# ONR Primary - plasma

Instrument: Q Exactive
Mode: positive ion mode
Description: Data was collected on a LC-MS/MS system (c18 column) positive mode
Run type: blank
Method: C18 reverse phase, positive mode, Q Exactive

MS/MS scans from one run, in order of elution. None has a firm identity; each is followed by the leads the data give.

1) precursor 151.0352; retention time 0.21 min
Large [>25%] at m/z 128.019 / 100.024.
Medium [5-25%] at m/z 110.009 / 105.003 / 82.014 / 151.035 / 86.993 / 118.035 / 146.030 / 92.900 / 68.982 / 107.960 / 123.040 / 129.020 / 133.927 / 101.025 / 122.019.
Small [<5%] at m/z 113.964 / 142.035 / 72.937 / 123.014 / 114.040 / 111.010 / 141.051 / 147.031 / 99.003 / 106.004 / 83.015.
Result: Probably not a sample metabolite as such: magnesium adduct ion, MgC5H7N2O2+. (p = 0.79)

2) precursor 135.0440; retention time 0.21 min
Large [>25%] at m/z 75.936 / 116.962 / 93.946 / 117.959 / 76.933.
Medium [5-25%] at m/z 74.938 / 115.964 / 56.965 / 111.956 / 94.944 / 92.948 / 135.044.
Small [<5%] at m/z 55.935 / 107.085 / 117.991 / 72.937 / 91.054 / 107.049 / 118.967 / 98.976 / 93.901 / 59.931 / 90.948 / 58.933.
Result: Best ion formula, uncertain: C8H7O2+. Some main peaks are unassigned, so the spectrum may be mixed.

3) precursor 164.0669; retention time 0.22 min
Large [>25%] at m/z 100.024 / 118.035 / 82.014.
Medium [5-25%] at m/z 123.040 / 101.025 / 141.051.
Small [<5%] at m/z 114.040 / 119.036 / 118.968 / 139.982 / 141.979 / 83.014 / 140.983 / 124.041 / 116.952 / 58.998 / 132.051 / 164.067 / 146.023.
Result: Probably not a sample metabolite as such: magnesium adduct ion, MgC6H10N3O+. (p = 0.56)

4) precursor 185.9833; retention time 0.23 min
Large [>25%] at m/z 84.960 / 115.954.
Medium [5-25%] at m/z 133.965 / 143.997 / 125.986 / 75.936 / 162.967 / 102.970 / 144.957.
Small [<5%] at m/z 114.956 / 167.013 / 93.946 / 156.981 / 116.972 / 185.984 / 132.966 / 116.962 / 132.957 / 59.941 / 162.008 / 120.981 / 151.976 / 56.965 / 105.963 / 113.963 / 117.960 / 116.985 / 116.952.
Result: Reads as inorganic or metal-containing ion. (p = 0.80)

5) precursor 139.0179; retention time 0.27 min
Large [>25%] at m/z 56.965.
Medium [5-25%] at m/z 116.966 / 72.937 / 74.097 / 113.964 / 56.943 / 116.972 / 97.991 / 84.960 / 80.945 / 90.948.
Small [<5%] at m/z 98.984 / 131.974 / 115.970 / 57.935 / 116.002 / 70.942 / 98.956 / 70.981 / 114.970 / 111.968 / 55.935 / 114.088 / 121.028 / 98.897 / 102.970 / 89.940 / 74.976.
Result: Reads as inorganic or metal-containing ion. (p = 0.80)

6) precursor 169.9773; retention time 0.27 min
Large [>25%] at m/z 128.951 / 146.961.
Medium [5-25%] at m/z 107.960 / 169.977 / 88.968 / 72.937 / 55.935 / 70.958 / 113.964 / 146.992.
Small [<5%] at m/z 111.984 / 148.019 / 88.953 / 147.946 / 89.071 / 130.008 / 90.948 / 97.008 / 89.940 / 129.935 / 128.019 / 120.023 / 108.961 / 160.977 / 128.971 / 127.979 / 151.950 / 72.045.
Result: Reads as inorganic or metal-containing ion. (p = 0.80)

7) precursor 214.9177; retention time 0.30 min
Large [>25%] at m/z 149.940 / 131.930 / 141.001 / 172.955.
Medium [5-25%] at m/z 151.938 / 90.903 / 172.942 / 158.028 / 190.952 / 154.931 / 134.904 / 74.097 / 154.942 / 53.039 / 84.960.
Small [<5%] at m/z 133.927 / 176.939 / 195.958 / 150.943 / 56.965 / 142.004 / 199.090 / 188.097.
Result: Reads as inorganic or metal-containing ion. (p = 0.80)

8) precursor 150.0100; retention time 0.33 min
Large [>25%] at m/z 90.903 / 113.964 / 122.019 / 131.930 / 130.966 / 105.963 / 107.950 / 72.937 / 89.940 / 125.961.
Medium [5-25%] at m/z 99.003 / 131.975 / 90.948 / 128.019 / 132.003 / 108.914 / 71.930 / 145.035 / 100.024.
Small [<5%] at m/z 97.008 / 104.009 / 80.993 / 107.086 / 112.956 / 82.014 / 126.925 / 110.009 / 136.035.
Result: Reads as inorganic or metal-containing ion. (p = 0.80)

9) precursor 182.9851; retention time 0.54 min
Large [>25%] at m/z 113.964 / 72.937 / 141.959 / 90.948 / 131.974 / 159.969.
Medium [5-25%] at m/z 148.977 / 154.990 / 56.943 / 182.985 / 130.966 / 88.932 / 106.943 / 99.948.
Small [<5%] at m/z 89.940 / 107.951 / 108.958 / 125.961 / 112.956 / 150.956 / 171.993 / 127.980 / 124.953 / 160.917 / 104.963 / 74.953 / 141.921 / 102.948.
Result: Reads as inorganic or metal-containing ion. (p = 0.80)

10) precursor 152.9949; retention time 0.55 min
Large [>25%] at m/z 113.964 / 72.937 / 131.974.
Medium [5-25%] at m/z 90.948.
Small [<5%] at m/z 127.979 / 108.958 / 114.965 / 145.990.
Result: Reads as inorganic or metal-containing ion. (p = 0.80)

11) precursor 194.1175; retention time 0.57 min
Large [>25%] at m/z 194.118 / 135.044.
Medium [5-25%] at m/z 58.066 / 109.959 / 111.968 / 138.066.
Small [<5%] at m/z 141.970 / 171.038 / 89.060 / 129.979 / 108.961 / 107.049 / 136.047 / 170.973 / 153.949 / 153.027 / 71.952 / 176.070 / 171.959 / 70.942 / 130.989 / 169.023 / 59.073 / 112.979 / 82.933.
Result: C11H16NO2+; most likely C11H15NO2 as [M+H]+. No structure assigned. This scan alone may not settle the call. (p = 0.84).
Annotated peaks: 194.118: precursor; 135.044: C8H7O2+ (loss of C3H9N); 107.049: C7H7O+ (loss of C4H9NO); 58.066: C3H8N+

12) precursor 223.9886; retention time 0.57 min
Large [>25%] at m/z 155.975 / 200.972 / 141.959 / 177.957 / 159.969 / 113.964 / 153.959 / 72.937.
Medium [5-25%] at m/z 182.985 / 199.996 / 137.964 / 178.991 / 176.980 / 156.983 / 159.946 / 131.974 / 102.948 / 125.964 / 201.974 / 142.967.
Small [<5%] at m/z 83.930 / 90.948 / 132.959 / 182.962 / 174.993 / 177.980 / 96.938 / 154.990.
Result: Reads as inorganic or metal-containing ion. (p = 0.80)

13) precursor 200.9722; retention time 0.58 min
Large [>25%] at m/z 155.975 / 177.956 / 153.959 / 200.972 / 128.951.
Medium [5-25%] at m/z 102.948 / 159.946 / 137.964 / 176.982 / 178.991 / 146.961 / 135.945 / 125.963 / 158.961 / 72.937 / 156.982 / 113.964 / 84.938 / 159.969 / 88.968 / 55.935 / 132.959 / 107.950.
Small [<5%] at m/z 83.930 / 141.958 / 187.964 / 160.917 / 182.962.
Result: Reads as inorganic or metal-containing ion. (p = 0.80)

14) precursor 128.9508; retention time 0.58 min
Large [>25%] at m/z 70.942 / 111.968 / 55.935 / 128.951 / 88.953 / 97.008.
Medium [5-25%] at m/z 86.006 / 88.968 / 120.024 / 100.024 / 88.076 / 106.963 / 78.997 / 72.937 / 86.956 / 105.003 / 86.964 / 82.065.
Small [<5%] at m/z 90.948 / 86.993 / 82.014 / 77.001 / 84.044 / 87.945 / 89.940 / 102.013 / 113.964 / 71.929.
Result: Reads as inorganic or metal-containing ion. (p = 0.80)

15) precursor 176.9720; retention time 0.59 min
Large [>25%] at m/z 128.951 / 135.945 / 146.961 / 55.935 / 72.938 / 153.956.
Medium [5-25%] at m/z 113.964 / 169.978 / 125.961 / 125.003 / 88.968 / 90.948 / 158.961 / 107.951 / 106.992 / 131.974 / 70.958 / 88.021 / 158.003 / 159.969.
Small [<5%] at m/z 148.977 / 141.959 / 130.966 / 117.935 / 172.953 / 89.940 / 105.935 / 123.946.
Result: Reads as inorganic or metal-containing ion. (p = 0.80)

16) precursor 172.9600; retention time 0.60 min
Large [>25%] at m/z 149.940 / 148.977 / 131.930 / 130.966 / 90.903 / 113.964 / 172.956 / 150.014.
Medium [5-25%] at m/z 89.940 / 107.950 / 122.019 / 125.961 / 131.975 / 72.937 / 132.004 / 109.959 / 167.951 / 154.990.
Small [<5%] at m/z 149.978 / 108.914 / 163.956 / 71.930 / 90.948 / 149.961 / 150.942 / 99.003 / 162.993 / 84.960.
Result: Reads as inorganic or metal-containing ion. (p = 0.80)

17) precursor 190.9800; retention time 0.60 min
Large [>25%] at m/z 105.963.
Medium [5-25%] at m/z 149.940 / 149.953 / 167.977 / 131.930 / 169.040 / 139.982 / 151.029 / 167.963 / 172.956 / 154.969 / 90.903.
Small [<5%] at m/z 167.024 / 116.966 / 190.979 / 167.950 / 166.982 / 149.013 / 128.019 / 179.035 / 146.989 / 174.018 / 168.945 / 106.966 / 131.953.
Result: Reads as inorganic or metal-containing ion. (p = 0.80)

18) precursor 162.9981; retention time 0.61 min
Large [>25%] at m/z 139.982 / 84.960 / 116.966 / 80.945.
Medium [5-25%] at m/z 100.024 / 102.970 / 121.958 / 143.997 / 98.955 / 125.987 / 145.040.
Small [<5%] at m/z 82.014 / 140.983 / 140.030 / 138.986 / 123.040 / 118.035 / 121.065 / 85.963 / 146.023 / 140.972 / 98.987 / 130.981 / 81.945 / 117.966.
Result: Reads as inorganic or metal-containing ion. (p = 0.80)

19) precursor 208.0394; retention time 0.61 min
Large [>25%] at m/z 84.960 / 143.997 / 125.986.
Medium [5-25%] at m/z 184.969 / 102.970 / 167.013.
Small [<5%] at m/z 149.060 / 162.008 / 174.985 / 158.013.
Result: Probably not a sample metabolite as such: calcium adduct ion, CaC7H10N3O2+. (p = 0.66)
